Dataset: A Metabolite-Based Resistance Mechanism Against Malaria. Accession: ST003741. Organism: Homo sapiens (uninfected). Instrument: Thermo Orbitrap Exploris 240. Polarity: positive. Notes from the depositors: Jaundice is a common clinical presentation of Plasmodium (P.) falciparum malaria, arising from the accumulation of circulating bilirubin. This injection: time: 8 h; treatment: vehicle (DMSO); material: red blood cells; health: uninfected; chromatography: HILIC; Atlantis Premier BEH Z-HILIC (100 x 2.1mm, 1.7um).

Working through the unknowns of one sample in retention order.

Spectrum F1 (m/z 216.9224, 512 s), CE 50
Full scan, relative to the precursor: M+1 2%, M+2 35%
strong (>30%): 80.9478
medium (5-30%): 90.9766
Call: Reads as salt cluster ion (C2O2ClF3Na3+).

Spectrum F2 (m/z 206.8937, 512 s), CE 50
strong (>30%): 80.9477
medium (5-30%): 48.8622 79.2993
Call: Reads as salt cluster ion (CHO2Cl2Na4+). A better scan would help confirm this.

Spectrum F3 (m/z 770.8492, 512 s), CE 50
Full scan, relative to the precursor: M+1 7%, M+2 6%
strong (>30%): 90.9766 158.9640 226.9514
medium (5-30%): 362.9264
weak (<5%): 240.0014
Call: Reads as salt cluster ion (C11H7O18F6Na10+). A better scan would help confirm this.

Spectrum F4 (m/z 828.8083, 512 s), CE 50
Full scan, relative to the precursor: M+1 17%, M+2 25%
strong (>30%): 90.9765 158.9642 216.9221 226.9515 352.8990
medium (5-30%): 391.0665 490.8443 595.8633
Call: Reads as salt cluster ion (C11H11O22ClNa13+).

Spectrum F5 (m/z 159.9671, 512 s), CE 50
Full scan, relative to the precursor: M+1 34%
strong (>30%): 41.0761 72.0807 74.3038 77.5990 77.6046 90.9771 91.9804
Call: Likely inorganic or metal-containing ion.

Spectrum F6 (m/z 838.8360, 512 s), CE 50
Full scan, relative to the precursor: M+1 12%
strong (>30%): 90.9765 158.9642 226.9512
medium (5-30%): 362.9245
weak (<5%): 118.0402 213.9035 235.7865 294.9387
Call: Reads as salt cluster ion (C12H12O24Na13+). A better scan would help confirm this.

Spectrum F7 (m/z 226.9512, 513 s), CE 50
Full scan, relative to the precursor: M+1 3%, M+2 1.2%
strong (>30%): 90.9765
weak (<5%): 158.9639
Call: Reads as salt cluster ion (C3H3O6Na4+).

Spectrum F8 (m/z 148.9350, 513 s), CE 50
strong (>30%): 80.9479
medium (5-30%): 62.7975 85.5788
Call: Reads as salt cluster ion (CHO2ClNa3+). A better scan would help confirm this.

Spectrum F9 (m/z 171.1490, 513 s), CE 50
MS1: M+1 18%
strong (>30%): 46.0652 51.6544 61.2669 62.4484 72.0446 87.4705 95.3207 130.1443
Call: Ion C9H19N2O+, likely [M+H]+ of C9H18N2O; structure open. Some main peaks are unassigned, so the spectrum may be mixed.

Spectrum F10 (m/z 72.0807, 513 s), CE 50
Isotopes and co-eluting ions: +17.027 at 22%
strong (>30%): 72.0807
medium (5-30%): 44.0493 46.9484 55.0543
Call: Ion C4H10N+, likely [M+H]+ of C4H9N; structure open.
Structure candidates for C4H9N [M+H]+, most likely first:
- Pyrrolidine, C1CCNC1 (0.18)
- but-1-en-2-amine, C=C(N)CC (0.04)
- N-methylprop-1-en-2-amine, C=C(C)NC (0.04)
- none of these (0.74)
Peak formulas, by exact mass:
- 44.0493 C2H6N+ loss of C2H4
- 55.0543 C4H7+ loss of NH3
- 72.0807 C4H10N+ precursor

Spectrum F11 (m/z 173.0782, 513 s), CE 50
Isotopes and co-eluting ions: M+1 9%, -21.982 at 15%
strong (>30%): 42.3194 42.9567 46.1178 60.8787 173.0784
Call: Composition C6H14NaO4+; not identified further. This ion alone may not settle the call. Some main peaks are unassigned, so the spectrum may be mixed.

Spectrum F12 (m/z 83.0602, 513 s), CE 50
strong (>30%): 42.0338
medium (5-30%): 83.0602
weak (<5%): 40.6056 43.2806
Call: Composition C4H7N2+; not identified further. A better scan would help confirm this. The spectrum may be mixed.
Peak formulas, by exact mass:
- 42.0338 C2H4N+ loss of C2H3N
- 83.0602 C4H7N2+ precursor

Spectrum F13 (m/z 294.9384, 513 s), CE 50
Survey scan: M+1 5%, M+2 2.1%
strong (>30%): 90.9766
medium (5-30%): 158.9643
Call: Likely inorganic or metal-containing ion.

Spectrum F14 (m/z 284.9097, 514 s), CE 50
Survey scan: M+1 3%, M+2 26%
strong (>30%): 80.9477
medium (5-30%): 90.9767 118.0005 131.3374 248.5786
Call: Reads as salt cluster ion (C3H3O6ClNa5+).

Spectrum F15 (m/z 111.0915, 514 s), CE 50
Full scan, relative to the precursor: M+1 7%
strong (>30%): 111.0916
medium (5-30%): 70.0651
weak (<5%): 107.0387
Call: Composition C6H11N2+; not identified further. A better scan would help confirm this.
Peak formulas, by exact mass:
- 70.0651 C4H8N+ loss of C2H3N
- 111.0916 C6H11N2+ precursor
